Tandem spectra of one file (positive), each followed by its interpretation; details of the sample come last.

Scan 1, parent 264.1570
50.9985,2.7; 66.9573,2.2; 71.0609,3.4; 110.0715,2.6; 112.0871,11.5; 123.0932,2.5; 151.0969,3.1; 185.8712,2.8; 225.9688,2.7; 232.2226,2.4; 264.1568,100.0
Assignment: By mass alone: 112.0871 C5H10N3+, 71.0609 C3H7N2+. It comes off at 623 s.

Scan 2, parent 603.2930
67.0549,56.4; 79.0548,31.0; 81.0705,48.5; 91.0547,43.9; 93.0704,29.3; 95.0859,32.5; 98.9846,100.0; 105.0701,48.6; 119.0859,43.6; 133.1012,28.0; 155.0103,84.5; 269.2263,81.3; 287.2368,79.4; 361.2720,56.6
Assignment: Ion formula probably C29H48O11P+. It comes off at 500 s.

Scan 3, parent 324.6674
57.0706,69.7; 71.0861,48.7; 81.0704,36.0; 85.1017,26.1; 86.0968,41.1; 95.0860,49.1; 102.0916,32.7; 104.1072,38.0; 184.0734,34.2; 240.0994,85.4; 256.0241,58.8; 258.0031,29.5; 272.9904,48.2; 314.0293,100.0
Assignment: By mass alone: 95.0860 C7H11+, 71.0861 C5H11+, 57.0706 C4H9+. It comes off at 409 s.

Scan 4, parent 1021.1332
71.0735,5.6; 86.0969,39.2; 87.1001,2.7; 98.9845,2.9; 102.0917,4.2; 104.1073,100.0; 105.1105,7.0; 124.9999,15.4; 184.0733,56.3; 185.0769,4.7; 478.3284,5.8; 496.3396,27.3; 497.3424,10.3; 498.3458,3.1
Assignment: By mass alone: 104.1073 C5H14NO+, 86.0969 C5H12N+. Commonly read as 104.1073 (choline), though other structures fit. It comes off at 399 s.

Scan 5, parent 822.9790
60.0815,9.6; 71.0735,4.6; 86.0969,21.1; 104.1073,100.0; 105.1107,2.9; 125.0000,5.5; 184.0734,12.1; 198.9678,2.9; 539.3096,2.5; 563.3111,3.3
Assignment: By mass alone: 104.1073 C5H14NO+, 86.0969 C5H12N+, 60.0815 C3H10N+. Commonly read as 104.1073 (choline), though other structures fit. It comes off at 388 s.

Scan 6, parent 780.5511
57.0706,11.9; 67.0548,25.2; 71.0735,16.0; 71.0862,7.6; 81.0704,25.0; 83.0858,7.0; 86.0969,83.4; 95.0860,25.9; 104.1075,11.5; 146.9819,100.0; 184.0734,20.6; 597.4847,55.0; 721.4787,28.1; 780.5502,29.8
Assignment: Precursor loses C3H9N to 721.4787. Ion C42H80NNaO8P+, likely [M+Na]+ of C42H80NO8P; structure open. It comes off at 426 s.

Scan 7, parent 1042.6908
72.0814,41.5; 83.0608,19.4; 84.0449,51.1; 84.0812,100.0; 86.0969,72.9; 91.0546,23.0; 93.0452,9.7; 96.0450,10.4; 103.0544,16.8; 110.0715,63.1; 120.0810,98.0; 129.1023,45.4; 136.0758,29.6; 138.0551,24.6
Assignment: By mass alone: 120.0810 C8H10N+, 86.0969 C5H12N+, 84.0812 C5H10N+. Commonly read as 120.0810 (phenylalanine immonium), 86.0969 (leucine or isoleucine immonium), 84.0812 (lysine or pipecolate immonium), though other structures fit. It comes off at 326 s.

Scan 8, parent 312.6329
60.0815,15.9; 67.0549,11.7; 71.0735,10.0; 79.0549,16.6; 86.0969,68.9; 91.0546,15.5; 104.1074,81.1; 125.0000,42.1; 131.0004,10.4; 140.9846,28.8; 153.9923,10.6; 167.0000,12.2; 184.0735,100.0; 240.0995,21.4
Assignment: By mass alone: 104.1074 C5H14NO+, 86.0969 C5H12N+, 79.0549 C6H7+. Commonly read as 104.1074 (choline), though other structures fit. It comes off at 384 s.

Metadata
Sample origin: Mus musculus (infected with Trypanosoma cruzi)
Mass spectrometer: Q Exactive
Latitude and longitude as deposited: 35.19 N, 97.44 W
Extract: methanol (100%)
Treatment: carnitine
Method: polar C18, positive mode, Q Exactive
Material: blood plasma
Health: acute Chagas disease
Dataset: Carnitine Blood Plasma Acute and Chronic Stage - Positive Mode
